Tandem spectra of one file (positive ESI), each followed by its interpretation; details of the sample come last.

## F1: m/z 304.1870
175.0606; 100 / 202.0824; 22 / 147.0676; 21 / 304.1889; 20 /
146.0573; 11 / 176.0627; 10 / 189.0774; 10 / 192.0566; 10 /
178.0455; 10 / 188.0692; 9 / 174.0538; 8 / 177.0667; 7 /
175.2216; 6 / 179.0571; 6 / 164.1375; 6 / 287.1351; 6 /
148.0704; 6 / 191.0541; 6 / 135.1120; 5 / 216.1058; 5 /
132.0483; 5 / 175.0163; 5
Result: Tentative composition C18H26NO3+. This scan alone may not settle the call. Some main peaks are unassigned, so the spectrum may be mixed. tR 8.1 min.

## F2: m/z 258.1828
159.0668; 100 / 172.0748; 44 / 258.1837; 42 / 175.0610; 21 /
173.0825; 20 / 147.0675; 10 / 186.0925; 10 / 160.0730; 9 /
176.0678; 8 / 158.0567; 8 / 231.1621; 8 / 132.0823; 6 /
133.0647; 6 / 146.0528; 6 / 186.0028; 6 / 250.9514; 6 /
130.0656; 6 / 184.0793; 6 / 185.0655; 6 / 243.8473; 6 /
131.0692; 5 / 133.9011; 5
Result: Tentative composition C17H24NO+. tR 5.3 min.

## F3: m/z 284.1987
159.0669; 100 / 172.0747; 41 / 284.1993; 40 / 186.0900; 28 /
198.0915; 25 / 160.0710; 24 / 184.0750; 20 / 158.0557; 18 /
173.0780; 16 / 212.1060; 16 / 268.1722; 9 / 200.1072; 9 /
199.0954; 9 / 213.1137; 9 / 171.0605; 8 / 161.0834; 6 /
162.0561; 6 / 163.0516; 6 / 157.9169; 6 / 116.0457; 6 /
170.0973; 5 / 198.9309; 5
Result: Likely formula C19H25NO ([M+H]+, ion C19H26NO+). tR 5.6 min.

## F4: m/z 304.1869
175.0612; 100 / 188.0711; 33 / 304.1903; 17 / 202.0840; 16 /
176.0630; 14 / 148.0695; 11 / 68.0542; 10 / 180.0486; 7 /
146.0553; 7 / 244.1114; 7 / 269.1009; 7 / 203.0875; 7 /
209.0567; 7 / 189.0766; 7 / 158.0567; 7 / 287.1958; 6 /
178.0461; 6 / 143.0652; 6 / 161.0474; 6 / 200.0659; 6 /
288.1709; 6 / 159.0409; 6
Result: Tentative composition C18H26NO3+. This scan alone may not settle the call. tR 8.6 min.

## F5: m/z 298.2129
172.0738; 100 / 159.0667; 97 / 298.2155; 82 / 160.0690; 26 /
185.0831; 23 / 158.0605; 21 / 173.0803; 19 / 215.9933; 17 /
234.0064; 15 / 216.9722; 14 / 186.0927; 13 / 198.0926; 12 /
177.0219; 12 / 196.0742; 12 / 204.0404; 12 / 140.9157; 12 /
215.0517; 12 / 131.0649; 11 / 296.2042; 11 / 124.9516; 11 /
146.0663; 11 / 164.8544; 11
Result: Ion formula C20H28NO+; adduct and structure open. This scan alone may not settle the call. Some main peaks are unassigned, so the spectrum may be mixed. tR 5.7 min.

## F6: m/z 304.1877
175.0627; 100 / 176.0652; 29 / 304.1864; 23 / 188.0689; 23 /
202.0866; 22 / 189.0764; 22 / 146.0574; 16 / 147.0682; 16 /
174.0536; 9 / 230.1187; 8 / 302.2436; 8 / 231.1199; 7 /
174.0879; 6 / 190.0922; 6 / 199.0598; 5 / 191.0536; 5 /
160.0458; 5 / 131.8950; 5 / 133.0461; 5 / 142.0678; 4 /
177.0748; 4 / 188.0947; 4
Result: Tentative composition C18H26NO3+. tR 6.3 min.
Peaks:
147.0682 C9H9NO+•
202.0866 C12H12NO2+ (loss of C6H14O)

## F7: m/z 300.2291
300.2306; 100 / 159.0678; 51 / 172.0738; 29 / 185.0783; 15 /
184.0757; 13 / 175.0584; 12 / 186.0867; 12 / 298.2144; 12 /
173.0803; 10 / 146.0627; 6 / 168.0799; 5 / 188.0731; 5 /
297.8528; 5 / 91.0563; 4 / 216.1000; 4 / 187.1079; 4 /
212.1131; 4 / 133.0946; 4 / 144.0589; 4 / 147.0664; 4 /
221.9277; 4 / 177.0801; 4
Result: Ion formula C20H30NO+; adduct and structure open. This scan alone may not settle the call. tR 6.2 min.

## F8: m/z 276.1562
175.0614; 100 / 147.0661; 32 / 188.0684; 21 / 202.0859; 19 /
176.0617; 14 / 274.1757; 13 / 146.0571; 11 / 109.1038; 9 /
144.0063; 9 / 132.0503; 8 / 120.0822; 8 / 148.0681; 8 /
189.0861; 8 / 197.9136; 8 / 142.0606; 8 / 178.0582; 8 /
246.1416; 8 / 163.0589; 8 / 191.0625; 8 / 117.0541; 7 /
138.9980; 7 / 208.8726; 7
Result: Tentative composition C16H22NO3+. This scan alone may not settle the call. tR 8.0 min.

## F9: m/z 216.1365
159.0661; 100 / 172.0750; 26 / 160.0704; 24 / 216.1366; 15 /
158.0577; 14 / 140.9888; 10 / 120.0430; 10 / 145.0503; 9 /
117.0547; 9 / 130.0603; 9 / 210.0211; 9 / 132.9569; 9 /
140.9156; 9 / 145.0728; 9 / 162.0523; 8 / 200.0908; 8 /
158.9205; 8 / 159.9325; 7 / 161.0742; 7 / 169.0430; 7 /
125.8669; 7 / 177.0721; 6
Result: Tentative composition C14H18NO+. Some main peaks are unassigned, so the spectrum may be mixed. tR 4.1 min.

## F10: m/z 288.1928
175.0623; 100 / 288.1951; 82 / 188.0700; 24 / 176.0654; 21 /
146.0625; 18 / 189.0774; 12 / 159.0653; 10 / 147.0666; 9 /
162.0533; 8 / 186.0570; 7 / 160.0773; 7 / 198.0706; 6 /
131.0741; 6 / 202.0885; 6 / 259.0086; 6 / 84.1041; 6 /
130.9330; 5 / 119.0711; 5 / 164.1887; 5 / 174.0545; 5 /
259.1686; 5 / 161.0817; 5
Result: Tentative composition C18H26NO2+. tR 6.4 min.
Peaks:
174.0545 C10H8NO2+ (loss of C8H18)
259.1686 C17H23O2+ (loss of CH3N)
288.1951 precursor

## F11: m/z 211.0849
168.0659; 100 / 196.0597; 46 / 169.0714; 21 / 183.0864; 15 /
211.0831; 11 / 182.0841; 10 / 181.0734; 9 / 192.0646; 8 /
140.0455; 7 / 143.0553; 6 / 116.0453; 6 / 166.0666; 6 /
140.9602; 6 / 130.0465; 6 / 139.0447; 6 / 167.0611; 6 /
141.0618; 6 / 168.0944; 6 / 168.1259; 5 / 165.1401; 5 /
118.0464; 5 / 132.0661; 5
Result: Ion formula C13H11N2O+; adduct and structure open. This scan alone may not settle the call. Some main peaks are unassigned, so the spectrum may be mixed. tR 2.3 min.

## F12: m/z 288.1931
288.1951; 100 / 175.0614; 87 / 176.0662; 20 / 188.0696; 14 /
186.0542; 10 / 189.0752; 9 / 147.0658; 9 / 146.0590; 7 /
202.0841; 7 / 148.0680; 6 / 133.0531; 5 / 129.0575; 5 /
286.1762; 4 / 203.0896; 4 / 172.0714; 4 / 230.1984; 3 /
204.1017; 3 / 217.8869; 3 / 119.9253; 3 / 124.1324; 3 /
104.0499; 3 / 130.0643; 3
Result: Ion formula C18H26NO2+; adduct and structure open. This scan alone may not settle the call. tR 9.6 min.

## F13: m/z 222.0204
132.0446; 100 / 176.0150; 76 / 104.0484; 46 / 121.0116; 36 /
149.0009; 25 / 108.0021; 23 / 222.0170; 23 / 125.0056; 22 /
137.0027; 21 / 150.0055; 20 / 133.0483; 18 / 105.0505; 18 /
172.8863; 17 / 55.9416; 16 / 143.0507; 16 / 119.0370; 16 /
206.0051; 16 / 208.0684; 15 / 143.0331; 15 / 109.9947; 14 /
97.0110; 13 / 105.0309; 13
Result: Tentative composition C10H8NO3S+. tR 4.3 min.

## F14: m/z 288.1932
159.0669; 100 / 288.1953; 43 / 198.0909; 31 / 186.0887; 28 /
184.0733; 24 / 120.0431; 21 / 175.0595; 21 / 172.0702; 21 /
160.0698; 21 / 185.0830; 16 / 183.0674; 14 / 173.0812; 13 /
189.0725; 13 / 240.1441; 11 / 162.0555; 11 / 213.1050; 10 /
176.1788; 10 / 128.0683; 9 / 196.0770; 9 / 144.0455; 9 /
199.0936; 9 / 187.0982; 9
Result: Tentative composition C18H26NO2+. Some main peaks are unassigned, so the spectrum may be mixed. tR 5.3 min.

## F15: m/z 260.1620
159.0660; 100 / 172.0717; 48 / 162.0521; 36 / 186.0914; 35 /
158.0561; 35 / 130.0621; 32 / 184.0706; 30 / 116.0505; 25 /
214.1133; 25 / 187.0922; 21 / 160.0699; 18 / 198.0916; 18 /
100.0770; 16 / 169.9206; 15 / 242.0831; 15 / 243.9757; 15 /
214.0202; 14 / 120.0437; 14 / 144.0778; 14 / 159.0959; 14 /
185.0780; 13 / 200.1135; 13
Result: Tentative composition C16H22NO2+. Some main peaks are unassigned, so the spectrum may be mixed. tR 4.7 min.

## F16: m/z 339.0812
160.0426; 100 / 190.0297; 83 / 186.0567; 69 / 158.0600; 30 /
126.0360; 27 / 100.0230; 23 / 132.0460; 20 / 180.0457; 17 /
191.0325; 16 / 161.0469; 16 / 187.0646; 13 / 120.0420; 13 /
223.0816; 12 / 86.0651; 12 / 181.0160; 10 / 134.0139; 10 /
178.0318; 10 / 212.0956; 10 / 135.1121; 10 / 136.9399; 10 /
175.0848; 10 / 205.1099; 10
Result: Likely Pyochelin Methyl Ester, COC(=O)C1CSC(C2CSC(c3ccccc3O)=N2)N1C or a close isomer (C15H18N2O3S2, [M+H]+). tR 5.9 min.

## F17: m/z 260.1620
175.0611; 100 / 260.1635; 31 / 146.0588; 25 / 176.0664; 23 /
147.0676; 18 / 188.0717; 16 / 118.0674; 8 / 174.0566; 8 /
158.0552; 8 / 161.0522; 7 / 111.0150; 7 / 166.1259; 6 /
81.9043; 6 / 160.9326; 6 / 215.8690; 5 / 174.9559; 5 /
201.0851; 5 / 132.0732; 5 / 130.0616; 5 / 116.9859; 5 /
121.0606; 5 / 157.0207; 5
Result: Likely formula C16H21NO2 ([M+H]+, ion C16H22NO2+). tR 7.3 min.

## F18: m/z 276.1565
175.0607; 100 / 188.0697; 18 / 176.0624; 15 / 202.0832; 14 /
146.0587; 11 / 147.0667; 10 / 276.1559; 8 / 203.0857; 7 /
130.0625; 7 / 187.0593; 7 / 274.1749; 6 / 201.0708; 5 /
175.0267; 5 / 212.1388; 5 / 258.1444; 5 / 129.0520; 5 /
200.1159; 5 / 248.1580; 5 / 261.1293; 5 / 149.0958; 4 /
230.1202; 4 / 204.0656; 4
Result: Tentative composition C16H22NO3+. This scan alone may not settle the call. Some main peaks are unassigned, so the spectrum may be mixed. tR 9.1 min.

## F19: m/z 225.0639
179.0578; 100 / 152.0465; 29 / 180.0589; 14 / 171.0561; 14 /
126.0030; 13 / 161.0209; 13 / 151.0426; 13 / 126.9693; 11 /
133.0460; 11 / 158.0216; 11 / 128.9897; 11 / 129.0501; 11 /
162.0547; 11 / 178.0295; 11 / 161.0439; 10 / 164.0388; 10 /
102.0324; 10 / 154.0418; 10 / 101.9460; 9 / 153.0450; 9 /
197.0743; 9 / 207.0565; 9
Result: Tentative composition C13H9N2O2+. tR 4.3 min.

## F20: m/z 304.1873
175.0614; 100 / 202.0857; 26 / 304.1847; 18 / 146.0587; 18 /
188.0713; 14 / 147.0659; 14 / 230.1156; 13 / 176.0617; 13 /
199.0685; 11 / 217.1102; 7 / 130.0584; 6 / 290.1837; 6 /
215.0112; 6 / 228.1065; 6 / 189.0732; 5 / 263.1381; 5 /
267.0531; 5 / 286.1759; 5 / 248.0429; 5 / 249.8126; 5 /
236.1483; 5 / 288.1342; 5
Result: Tentative composition C18H26NO3+. This scan alone may not settle the call. tR 9.3 min.

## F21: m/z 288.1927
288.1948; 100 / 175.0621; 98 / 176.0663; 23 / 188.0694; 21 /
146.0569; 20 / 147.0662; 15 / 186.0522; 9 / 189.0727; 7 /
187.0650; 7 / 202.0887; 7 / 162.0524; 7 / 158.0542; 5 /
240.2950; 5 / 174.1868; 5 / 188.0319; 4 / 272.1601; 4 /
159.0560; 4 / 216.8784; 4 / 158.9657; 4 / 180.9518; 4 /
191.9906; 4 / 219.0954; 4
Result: Ion formula C18H26NO2+; adduct and structure open. Likely class: Quinolines and derivatives. This scan alone may not settle the call. tR 8.9 min.

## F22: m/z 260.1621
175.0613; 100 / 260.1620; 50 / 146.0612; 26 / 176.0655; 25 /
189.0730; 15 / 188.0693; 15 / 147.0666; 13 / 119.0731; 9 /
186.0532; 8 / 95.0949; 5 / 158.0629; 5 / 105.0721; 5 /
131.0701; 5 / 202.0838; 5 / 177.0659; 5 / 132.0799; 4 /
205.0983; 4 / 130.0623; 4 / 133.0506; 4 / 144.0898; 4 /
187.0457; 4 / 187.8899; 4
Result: Tentative composition C16H22NO2+. tR 7.8 min.

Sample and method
Organism listed for the study: Bacteria
Acquired on: maXis
Sample: material: bacterial culture; medium: ISP2; health: cystic fibrosis; method: maXis LC-MS/MS
Title: CF sputum bacterial isolates
